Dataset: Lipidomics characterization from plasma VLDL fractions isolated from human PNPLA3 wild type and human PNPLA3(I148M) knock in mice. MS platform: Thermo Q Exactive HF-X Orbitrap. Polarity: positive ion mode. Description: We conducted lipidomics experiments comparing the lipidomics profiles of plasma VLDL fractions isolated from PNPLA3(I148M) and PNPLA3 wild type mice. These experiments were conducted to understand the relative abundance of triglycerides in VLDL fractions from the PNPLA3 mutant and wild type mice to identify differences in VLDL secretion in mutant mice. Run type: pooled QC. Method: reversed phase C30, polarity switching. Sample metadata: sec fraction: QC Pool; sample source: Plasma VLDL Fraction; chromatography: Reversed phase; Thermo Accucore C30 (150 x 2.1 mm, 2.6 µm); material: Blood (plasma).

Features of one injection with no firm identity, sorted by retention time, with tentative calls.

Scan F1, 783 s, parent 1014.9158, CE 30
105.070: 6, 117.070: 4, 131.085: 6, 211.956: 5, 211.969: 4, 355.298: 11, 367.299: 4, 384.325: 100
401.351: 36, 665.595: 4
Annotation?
Small ions: 131.085 C10H11+, 105.070 C8H9+.

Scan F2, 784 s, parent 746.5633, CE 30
73.047: 17, 83.061: 29, 89.060: 43 = C4H9O2+, 91.058: 22, 105.070: 7 = C8H9+, 117.070: 6 = C9H9+, 131.085: 8 = C10H11+, 133.086: 27 = C6H13O3+
149.045: 12 = C5H9O5+, 167.055: 23 = C5H11O6+, 169.052: 5, 184.073: 9, 210.221: 45 = C14H28N+, 225.042: 9, 239.094: 13 = C15H13NO2+•, 285.009: 6
299.061: 28 = C9H15O11+, 300.061: 15, 301.057: 14, 344.976: 6, 355.299: 10 = C25H39O+, 359.028: 16, 360.027: 7, 361.025: 12
384.325: 100, 385.328: 26, 401.352: 34, 402.355: 7
Which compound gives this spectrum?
Tentative composition C37H80NO13+. This spectrum alone may not be enough to confirm it. (p = 0.56) The spectrum may be mixed.

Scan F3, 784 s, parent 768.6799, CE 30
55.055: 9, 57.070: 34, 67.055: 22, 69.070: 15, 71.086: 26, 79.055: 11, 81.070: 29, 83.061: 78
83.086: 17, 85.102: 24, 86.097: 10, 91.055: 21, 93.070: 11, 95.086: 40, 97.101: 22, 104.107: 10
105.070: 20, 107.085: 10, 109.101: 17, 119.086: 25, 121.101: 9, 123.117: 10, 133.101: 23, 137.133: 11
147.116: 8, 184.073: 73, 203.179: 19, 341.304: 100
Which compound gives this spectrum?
Small ions: 137.133 C10H17+, 133.101 C10H13+, 123.117 C9H15+, 121.101 C9H13+, 119.086 C9H11+, 109.101 C8H13+, 107.085 C8H11+, 105.070 C8H9+, 104.107 C5H14NO+, 97.101 C7H13+, 95.086 C7H11+, 93.070 C7H9+, 91.055 C7H7+, 86.097 C5H12N+, 85.102 C6H13+, 83.086 C6H11+, 83.061 C4H7N2+, 81.070 C6H9+, 79.055 C6H7+, 71.086 C5H11+, 69.070 C5H9+, 67.055 C5H7+. The spectrum may be mixed.

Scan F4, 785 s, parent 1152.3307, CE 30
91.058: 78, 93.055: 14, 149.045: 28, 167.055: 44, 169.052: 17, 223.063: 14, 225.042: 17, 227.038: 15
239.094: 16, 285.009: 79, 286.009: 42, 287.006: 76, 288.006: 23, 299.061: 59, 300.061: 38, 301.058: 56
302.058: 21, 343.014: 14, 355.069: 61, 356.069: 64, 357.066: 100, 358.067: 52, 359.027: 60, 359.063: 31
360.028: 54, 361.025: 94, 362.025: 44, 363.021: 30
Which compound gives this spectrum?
Small ions: 149.045 C5H9O5+, 93.055 C3H9O3+.

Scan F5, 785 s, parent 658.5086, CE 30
87.044: 11 = C4H7O2+, 89.060: 100 = C4H9O2+, 90.026: 4, 105.070: 10 = C8H9+, 131.070: 5 = C6H11O3+, 133.086: 76 = C6H13O3+, 177.112: 16 = C8H17O4+, 213.886: 6
237.220: 5, 250.043: 5, 255.827: 4, 277.736: 4, 299.739: 5, 347.825: 4, 357.391: 5, 358.309: 18
359.313: 20, 385.328: 14, 394.406: 4, 495.598: 5, 518.991: 5
Best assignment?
Likely formula C33H68O11 ([M+NH4]+, ion C33H72NO11+). (p = 0.74).
Chance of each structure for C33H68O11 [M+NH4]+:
  C13-Alcohol-10-ethoxylate, CCCCCCCCCCCCCOCCOCCOCCOCCOCCOCCOCCOCCOCCOCCO 0.11
  CCCCCCCCCCCC(C)OCCOCCOCCOCCOCCOCCOCCOCCOCCOCCO 0.11
  CC(C)CCCCCCCCCCOCCOCCOCCOCCOCCOCCOCCOCCOCCOCCO 0.05
  not listed 0.73

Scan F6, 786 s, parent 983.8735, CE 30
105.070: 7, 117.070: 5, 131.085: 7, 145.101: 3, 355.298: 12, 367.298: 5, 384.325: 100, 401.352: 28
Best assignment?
Small ions: 131.085 C10H11+, 117.070 C9H9+, 105.070 C8H9+.

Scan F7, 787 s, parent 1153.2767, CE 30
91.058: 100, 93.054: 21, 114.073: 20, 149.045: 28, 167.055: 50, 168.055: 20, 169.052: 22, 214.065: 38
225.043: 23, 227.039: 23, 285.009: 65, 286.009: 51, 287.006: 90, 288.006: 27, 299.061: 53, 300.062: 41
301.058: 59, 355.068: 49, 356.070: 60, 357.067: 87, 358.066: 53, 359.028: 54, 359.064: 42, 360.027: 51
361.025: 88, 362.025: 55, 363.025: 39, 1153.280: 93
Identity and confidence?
Small ions: 149.045 C5H9O5+, 93.054 C3H9O3+. The spectrum may be mixed.

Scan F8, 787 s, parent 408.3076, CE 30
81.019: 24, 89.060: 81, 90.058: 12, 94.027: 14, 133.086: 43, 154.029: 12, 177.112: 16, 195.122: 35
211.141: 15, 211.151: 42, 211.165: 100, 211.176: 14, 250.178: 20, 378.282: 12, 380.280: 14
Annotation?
Small ions: 133.086 C6H13O3+, 89.060 C4H9O2+. The spectrum may be mixed.

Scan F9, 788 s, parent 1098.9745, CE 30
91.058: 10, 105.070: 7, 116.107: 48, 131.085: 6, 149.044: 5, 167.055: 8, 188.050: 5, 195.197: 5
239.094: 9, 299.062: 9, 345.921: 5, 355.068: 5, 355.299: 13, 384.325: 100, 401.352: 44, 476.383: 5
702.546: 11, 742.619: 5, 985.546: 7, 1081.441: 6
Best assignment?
Small ions: 131.085 C10H11+, 116.107 C6H14NO+, 105.070 C8H9+.

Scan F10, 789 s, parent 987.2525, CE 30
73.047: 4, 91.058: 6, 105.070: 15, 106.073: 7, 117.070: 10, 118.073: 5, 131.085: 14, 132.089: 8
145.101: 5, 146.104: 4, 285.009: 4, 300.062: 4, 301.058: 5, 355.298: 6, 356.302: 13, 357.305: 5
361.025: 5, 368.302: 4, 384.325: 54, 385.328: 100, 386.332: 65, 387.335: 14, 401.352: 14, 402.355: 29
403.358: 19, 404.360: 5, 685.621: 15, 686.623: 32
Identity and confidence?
Small ions: 131.085 C10H11+, 117.070 C9H9+, 105.070 C8H9+. The spectrum may be mixed.

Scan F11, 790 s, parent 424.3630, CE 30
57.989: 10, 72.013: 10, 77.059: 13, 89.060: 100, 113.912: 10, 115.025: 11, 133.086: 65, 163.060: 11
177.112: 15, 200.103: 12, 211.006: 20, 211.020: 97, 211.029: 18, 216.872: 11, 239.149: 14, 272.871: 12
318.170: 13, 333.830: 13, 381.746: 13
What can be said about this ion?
Tentatively Laureth-5, CCCCCCCCCCCCOCCOCCOCCOCCOCCO or a related isomer (C22H46O6, [M+NH4]+).

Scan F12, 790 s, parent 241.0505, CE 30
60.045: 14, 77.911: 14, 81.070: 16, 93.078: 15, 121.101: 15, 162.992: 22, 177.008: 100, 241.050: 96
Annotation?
Small ions: 60.045 C2H6NO+.

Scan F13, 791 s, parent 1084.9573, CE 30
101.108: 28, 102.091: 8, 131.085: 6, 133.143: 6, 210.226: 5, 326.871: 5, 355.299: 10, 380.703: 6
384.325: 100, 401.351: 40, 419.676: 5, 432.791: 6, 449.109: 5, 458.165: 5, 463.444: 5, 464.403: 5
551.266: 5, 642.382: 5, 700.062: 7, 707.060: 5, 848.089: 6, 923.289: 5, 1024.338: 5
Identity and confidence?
Small ions: 102.091 C5H12NO+, 101.108 C5H13N2+.

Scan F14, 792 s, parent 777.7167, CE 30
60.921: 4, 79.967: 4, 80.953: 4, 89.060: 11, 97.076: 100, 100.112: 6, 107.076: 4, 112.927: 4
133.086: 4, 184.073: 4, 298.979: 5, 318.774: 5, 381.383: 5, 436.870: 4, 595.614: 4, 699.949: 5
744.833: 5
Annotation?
Small ions: 100.112 C6H14N+, 97.076 C5H9N2+, 89.060 C4H9O2+.

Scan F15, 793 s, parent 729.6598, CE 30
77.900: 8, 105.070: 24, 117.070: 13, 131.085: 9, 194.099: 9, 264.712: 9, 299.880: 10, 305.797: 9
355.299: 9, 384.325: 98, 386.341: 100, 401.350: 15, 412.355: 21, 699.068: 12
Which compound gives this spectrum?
Small ions: 131.085 C10H11+, 117.070 C9H9+, 105.070 C8H9+.

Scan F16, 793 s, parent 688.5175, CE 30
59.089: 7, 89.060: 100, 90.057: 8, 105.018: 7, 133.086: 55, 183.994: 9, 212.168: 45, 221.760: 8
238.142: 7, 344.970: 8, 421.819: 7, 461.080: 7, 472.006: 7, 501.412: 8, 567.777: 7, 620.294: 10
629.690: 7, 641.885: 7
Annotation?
Small ions: 133.086 C6H13O3+, 105.018 C3H5O4+, 89.060 C4H9O2+.

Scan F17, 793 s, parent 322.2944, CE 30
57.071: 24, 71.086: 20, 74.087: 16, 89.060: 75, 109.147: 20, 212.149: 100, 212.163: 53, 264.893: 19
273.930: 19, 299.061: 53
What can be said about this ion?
Small ions: 89.060 C4H9O2+, 71.086 C5H11+.

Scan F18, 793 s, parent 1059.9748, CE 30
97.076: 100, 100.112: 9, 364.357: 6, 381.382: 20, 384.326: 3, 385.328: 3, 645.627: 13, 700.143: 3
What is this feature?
Small ions: 100.112 C6H14N+, 97.076 C5H9N2+.

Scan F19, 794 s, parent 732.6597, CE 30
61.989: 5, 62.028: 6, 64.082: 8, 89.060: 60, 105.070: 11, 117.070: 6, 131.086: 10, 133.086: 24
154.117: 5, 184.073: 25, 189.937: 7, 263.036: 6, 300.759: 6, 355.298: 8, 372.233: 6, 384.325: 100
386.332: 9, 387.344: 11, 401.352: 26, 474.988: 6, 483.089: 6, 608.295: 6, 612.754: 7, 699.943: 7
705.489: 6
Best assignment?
Small ions: 133.086 C6H13O3+, 131.086 C10H11+, 117.070 C9H9+, 105.070 C8H9+, 89.060 C4H9O2+.
